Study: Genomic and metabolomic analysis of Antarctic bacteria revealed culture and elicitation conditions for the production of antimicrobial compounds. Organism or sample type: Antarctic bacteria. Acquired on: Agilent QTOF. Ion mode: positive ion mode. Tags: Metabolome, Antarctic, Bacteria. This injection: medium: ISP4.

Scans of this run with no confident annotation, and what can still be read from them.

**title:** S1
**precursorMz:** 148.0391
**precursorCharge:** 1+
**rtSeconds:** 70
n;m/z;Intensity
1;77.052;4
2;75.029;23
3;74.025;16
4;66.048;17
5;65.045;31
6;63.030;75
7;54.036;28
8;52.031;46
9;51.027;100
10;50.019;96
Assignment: Ion formula C8H6NO2+; adduct and structure open. A better scan would help confirm this. Much of the strong signal is not assigned to this ion.

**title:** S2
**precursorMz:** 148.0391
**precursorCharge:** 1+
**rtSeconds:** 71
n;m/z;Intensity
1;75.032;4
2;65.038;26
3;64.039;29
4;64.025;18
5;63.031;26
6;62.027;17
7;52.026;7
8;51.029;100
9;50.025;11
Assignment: Ion formula C8H6NO2+; adduct and structure open. A better scan would help confirm this. Much of the strong signal is not assigned to this ion.

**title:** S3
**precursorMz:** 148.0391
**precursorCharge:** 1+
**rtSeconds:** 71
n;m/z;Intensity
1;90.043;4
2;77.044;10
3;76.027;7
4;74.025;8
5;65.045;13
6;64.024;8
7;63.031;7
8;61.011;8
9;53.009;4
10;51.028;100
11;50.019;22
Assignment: Ion formula C8H6NO2+; adduct and structure open. A better scan would help confirm this. Much of the strong signal is not assigned to this ion.

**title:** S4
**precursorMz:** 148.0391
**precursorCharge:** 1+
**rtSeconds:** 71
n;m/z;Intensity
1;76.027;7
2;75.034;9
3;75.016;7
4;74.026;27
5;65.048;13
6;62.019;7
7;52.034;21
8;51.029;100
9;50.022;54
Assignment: Ion formula probably C8H6NO2+. A better scan would help confirm this. Much of the strong signal is not assigned to this ion.

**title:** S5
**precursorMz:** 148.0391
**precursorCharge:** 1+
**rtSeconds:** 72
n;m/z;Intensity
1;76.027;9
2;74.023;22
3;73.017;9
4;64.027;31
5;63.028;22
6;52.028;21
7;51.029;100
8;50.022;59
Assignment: Ion formula probably C8H6NO2+. A better scan would help confirm this. Much of the strong signal is not assigned to this ion.

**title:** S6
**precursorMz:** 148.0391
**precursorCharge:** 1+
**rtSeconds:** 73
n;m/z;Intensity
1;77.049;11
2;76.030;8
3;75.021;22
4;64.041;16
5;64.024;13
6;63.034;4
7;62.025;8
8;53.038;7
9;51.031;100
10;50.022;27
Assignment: Ion formula probably C8H6NO2+. A better scan would help confirm this.

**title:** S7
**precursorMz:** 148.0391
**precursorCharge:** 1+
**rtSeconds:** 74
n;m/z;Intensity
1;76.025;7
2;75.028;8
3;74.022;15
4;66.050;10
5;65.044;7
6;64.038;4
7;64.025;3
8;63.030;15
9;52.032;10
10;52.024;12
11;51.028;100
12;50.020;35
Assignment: Ion formula probably C8H6NO2+. A better scan would help confirm this. Much of the strong signal is not assigned to this ion.

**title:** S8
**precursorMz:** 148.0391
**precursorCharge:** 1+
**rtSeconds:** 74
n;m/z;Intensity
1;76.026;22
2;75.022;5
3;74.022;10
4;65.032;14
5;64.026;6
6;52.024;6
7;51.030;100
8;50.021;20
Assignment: Ion formula probably C8H6NO2+. A better scan would help confirm this.

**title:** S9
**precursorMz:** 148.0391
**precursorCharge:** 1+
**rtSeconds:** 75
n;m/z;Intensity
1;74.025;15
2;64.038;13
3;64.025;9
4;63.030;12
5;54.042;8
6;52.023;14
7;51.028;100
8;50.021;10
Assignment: Ion formula probably C8H6NO2+. A better scan would help confirm this. Much of the strong signal is not assigned to this ion.

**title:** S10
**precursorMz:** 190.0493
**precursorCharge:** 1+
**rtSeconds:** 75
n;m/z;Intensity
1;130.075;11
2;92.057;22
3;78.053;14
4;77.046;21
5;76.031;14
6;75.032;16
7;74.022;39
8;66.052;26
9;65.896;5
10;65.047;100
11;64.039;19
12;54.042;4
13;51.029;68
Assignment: Not annotated.

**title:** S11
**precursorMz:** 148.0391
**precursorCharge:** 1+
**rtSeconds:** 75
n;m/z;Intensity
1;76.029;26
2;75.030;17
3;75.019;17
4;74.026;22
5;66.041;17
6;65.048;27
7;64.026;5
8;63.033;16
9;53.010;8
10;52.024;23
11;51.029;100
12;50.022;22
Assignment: Ion formula C8H6NO2+; adduct and structure open. A better scan would help confirm this. Much of the strong signal is not assigned to this ion.

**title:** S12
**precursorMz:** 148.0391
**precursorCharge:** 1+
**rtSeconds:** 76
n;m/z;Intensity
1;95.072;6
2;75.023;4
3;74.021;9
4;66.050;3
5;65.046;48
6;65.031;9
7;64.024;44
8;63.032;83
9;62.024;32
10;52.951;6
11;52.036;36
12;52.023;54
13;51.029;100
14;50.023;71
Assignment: Ion formula C8H6NO2+; adduct and structure open. A better scan would help confirm this. Much of the strong signal is not assigned to this ion.

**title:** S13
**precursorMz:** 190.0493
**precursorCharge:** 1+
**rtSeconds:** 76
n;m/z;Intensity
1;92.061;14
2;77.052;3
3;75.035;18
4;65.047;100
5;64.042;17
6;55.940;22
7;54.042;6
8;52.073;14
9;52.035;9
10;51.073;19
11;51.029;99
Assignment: Ion formula probably C10H8NO3+. This ion alone may not settle the call. Much of the strong signal is not assigned to this ion.

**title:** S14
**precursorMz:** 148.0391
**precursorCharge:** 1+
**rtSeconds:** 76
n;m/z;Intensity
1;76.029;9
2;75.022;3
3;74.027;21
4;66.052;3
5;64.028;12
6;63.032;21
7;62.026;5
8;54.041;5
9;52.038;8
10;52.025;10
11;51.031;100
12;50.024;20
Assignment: Ion formula C8H6NO2+; adduct and structure open. A better scan would help confirm this.

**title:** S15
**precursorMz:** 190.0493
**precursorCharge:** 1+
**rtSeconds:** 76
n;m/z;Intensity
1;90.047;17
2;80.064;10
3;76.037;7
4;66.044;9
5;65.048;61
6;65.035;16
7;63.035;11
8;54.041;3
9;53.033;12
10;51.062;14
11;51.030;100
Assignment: Ion formula probably C10H8NO3+. This ion alone may not settle the call.

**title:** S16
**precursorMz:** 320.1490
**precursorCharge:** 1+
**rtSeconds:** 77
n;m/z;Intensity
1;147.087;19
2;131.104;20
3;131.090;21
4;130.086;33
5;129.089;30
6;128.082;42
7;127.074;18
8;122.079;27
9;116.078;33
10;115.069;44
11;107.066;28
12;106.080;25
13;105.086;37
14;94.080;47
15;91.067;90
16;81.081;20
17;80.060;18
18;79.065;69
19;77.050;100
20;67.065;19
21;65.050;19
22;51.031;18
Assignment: Ion formula probably C17H22NO5+. A better scan would help confirm this. Much of the strong signal is not assigned to this ion.

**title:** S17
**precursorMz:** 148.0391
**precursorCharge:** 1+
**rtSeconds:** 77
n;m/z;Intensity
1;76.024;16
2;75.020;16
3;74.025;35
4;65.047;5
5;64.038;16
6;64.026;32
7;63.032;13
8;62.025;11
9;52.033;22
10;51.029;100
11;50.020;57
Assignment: Ion formula C8H6NO2+; adduct and structure open. A better scan would help confirm this. Much of the strong signal is not assigned to this ion.

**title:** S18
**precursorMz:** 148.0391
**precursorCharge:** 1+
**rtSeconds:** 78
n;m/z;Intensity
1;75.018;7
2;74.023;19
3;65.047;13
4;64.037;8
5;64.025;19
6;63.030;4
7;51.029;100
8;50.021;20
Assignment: Ion formula C8H6NO2+; adduct and structure open. A better scan would help confirm this. Much of the strong signal is not assigned to this ion.

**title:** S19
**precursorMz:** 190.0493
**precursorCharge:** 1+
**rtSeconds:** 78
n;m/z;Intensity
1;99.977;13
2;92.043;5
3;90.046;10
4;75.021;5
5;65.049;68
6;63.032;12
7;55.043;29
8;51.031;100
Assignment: Ion formula probably C10H8NO3+. This ion alone may not settle the call.

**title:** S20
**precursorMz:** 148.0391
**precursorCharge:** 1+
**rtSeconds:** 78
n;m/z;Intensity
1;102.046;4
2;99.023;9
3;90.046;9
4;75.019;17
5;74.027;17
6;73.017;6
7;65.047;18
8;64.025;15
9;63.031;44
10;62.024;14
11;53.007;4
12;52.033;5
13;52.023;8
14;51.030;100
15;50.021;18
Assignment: Ion formula C8H6NO2+; adduct and structure open. A better scan would help confirm this.

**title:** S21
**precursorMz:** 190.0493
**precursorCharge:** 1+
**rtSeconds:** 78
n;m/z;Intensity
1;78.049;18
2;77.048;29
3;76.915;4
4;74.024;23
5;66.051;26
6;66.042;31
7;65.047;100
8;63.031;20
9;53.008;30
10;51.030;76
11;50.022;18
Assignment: Ion formula probably C10H8NO3+. This ion alone may not settle the call.

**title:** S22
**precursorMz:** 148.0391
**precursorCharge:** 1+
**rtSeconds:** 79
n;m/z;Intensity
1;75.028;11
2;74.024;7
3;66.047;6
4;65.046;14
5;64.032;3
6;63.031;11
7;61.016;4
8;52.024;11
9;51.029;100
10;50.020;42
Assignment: Ion formula probably C8H6NO2+. A better scan would help confirm this. Much of the strong signal is not assigned to this ion.
